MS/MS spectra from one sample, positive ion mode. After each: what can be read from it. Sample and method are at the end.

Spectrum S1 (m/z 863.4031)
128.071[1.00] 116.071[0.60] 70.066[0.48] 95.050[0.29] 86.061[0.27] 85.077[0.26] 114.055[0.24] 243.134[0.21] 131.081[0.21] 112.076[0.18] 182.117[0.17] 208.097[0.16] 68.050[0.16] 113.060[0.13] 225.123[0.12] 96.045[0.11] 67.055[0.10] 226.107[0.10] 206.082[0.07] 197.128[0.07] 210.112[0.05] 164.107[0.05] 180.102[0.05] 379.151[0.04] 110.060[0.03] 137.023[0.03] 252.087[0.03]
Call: By mass alone: 128.071 C6H10NO2+, 116.071 C5H10NO2+, 114.055 C5H8NO2+, 113.060 C6H9O2+, 112.076 C6H10NO+, 96.045 C5H6NO+, 95.050 C6H7O+, 86.061 C4H8NO+, 85.077 C4H9N2+, 70.066 C4H8N+, 68.050 C4H6N+, 67.055 C5H7+. Commonly read as 70.066 (proline immonium), though other structures fit. tR 1.8 min.

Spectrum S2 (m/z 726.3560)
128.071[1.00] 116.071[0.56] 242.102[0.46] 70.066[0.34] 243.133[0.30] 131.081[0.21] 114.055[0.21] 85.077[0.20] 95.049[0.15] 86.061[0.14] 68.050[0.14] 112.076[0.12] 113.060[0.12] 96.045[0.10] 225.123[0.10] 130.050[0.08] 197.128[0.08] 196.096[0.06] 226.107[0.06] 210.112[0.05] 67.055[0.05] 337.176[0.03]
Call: By mass alone: 116.071 C5H10NO2+, 114.055 C5H8NO2+, 113.060 C6H9O2+, 112.076 C6H10NO+, 96.045 C5H6NO+, 95.049 C6H7O+, 86.061 C4H8NO+, 85.077 C4H9N2+, 70.066 C4H8N+, 68.050 C4H6N+. Commonly read as 70.066 (proline immonium), though other structures fit. tR 1.8 min.

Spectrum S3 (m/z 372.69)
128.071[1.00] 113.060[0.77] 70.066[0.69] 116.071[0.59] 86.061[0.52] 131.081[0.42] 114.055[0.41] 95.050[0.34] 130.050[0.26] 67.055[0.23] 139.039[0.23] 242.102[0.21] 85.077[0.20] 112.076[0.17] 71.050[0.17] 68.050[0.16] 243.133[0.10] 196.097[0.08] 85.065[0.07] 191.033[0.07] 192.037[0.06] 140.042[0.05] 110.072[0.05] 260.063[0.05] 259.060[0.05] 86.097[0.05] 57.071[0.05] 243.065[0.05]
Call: By mass alone: 130.050 C5H8NO3+, 116.071 C5H10NO2+, 114.055 C5H8NO2+, 113.060 C6H9O2+, 112.076 C6H10NO+, 110.072 C5H8N3+, 95.050 C6H7O+, 86.061 C4H8NO+, 85.077 C4H9N2+, 85.065 C5H9O+, 71.050 C4H7O+, 70.066 C4H8N+, 68.050 C4H6N+, 67.055 C5H7+. Commonly read as 70.066 (proline immonium), though other structures fit. tR 1.8 min.

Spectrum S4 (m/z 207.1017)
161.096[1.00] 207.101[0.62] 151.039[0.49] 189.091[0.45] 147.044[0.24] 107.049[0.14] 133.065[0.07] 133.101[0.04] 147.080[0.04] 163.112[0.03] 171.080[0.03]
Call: By mass alone: 107.049 C7H7O+. tR 1.8 min.

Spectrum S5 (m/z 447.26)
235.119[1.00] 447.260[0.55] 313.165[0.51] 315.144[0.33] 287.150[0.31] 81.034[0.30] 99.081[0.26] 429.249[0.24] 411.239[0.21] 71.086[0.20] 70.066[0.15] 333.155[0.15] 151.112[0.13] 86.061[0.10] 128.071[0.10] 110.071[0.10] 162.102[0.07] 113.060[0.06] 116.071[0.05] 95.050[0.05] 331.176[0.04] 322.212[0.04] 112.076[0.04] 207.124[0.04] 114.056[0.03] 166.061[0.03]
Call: By mass alone: 116.071 C5H10NO2+, 113.060 C6H9O2+, 110.071 C5H8N3+, 99.081 C6H11O+, 86.061 C4H8NO+, 81.034 C5H5O+, 71.086 C5H11+, 70.066 C4H8N+. Commonly read as 70.066 (proline immonium), though other structures fit. tR 1.8 min.

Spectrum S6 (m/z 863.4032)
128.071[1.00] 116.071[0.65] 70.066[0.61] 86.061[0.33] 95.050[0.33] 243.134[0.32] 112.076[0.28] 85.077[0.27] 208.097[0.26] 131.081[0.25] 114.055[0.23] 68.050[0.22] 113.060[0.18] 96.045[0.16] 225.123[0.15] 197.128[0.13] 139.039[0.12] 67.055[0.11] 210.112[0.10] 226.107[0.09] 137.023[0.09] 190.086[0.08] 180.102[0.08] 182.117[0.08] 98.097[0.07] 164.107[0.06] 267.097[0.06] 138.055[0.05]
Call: By mass alone: 131.081 C5H11N2O2+, 128.071 C6H10NO2+, 116.071 C5H10NO2+, 114.055 C5H8NO2+, 113.060 C6H9O2+, 112.076 C6H10NO+, 98.097 C6H12N+, 96.045 C5H6NO+, 95.050 C6H7O+, 86.061 C4H8NO+, 85.077 C4H9N2+, 70.066 C4H8N+, 68.050 C4H6N+, 67.055 C5H7+. Commonly read as 70.066 (proline immonium), though other structures fit. tR 1.8 min.

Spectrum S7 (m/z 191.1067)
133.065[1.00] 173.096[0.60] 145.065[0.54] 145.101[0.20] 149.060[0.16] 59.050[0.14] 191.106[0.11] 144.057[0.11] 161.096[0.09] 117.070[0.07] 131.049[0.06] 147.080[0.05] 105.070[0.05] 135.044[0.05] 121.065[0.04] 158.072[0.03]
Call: By mass alone: 117.070 C9H9+, 59.050 C3H7O+. tR 1.8 min.

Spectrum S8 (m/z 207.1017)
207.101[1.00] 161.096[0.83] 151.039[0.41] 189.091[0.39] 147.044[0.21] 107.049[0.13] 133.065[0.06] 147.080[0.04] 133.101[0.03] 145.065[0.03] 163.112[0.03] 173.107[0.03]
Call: By mass alone: 107.049 C7H7O+. tR 1.9 min.

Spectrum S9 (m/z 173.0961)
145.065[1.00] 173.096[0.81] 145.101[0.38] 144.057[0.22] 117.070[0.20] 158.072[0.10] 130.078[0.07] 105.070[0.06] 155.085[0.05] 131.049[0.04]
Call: By mass alone: 158.072 C9H8N3+, 117.070 C9H9+, 105.070 C8H9+. tR 1.9 min.

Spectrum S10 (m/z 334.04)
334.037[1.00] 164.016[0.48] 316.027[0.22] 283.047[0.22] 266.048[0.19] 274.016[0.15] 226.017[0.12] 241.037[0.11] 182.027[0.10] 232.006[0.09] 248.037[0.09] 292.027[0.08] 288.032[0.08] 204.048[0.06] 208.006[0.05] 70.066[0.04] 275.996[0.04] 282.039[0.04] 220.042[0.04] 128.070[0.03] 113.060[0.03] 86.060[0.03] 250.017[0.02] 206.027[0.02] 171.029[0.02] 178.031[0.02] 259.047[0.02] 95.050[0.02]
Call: By mass alone: 113.060 C6H9O2+, 86.060 C4H8NO+, 70.066 C4H8N+. tR 1.9 min.

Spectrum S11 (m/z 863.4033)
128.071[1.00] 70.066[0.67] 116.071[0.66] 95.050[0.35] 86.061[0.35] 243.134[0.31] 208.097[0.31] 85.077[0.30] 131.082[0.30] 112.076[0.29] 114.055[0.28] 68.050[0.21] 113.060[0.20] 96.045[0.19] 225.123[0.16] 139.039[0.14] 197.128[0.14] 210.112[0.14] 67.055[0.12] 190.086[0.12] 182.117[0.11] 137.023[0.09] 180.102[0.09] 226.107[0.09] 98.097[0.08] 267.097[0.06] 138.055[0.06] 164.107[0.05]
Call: By mass alone: 139.039 C7H7O3+, 138.055 C7H8NO2+, 131.082 C5H11N2O2+, 128.071 C6H10NO2+, 116.071 C5H10NO2+, 114.055 C5H8NO2+, 113.060 C6H9O2+, 112.076 C6H10NO+, 98.097 C6H12N+, 96.045 C5H6NO+, 95.050 C6H7O+, 86.061 C4H8NO+, 85.077 C4H9N2+, 70.066 C4H8N+, 68.050 C4H6N+, 67.055 C5H7+. Commonly read as 70.066 (proline immonium), though other structures fit. tR 1.9 min.

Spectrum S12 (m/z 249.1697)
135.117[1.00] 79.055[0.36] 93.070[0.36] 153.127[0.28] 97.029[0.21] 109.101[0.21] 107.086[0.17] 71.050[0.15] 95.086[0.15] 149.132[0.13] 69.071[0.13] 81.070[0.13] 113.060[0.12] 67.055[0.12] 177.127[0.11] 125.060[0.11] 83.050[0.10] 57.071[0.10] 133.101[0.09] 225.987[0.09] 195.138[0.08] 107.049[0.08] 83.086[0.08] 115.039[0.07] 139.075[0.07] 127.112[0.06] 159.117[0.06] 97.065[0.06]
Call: By mass alone: 127.112 C8H15O+, 83.086 C6H11+, 81.070 C6H9+, 79.055 C6H7+, 71.050 C4H7O+, 69.071 C5H9+, 67.055 C5H7+. tR 1.9 min.

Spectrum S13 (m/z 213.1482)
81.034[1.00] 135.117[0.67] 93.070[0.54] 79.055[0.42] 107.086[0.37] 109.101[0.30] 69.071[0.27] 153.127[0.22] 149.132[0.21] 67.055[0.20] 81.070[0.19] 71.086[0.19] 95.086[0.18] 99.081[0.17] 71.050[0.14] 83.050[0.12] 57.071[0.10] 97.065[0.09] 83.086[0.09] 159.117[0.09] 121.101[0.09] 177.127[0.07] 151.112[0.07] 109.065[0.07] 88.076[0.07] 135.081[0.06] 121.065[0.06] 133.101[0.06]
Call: By mass alone: 121.101 C9H13+, 109.101 C8H13+, 109.065 C7H9O+, 107.086 C8H11+, 99.081 C6H11O+, 97.065 C6H9O+, 95.086 C7H11+, 93.070 C7H9+, 83.086 C6H11+, 83.050 C5H7O+, 81.070 C6H9+, 81.034 C5H5O+, 79.055 C6H7+, 71.086 C5H11+, 71.050 C4H7O+, 69.071 C5H9+, 67.055 C5H7+. tR 1.9 min.

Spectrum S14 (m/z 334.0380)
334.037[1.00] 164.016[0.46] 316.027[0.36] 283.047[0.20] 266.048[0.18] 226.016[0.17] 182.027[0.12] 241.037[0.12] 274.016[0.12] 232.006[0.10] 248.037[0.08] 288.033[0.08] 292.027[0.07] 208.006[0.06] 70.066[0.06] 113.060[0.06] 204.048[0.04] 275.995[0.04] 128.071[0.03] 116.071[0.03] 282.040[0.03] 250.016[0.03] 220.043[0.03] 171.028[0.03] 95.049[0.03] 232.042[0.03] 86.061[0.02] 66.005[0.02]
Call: By mass alone: 128.071 C6H10NO2+, 116.071 C5H10NO2+, 113.060 C6H9O2+, 95.049 C6H7O+, 86.061 C4H8NO+, 70.066 C4H8N+. tR 1.9 min.

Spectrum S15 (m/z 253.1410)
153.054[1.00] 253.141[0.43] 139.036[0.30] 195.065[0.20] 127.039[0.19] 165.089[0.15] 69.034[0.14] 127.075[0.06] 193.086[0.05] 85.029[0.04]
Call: By mass alone: 127.075 C7H11O2+, 69.034 C4H5O+. tR 2.0 min.

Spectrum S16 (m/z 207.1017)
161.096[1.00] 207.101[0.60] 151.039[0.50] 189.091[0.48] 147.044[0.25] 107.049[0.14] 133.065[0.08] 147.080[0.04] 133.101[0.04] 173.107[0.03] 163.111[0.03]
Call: By mass alone: 107.049 C7H7O+. tR 2.0 min.

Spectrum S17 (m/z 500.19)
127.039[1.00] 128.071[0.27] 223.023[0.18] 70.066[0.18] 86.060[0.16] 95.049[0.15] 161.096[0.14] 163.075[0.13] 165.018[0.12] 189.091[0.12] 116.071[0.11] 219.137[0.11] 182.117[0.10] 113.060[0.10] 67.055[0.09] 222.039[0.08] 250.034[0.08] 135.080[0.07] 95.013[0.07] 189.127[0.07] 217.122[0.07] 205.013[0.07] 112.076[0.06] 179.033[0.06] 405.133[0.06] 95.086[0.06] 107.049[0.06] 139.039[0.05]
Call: By mass alone: 116.071 C5H10NO2+, 113.060 C6H9O2+, 112.076 C6H10NO+, 107.049 C7H7O+, 95.086 C7H11+, 95.049 C6H7O+, 95.013 C5H3O2+, 86.060 C4H8NO+, 70.066 C4H8N+, 67.055 C5H7+. Commonly read as 70.066 (proline immonium), though other structures fit. tR 2.0 min.

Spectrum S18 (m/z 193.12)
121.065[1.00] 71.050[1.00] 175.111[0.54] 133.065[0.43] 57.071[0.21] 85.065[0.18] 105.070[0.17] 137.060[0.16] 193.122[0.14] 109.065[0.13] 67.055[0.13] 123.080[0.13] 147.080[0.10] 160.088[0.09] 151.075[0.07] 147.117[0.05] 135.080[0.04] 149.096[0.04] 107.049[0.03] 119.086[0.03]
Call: By mass alone: 123.080 C8H11O+, 121.065 C8H9O+, 85.065 C5H9O+, 71.050 C4H7O+, 67.055 C5H7+, 57.071 C4H9+. tR 2.0 min.

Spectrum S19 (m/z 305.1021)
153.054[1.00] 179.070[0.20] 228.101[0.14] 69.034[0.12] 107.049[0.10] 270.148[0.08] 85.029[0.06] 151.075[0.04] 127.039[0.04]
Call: The ion at 153.054 would be the monomer if this is a proton-bound dimer. By mass alone: 107.049 C7H7O+, 85.029 C4H5O2+, 69.034 C4H5O+. tR 2.0 min.

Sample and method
Species: Penicillium sp.
MS platform: Q-Exactive Plus
Study design: Penicillium sp. was grown on potato dextrose broth that had been depleted by solid-phase extraction, over successive generations. The design probes how depleted medium affects metabolite production.
Preparation in this study: Q-Exactive Plus, data-dependent MS2, positive mode.
Method: Q-Exactive Plus, ddMS2, positive mode
Medium: potato dextrose broth, SPE-depleted
Title: Penicillium sp SPE DepletedMedia
Repository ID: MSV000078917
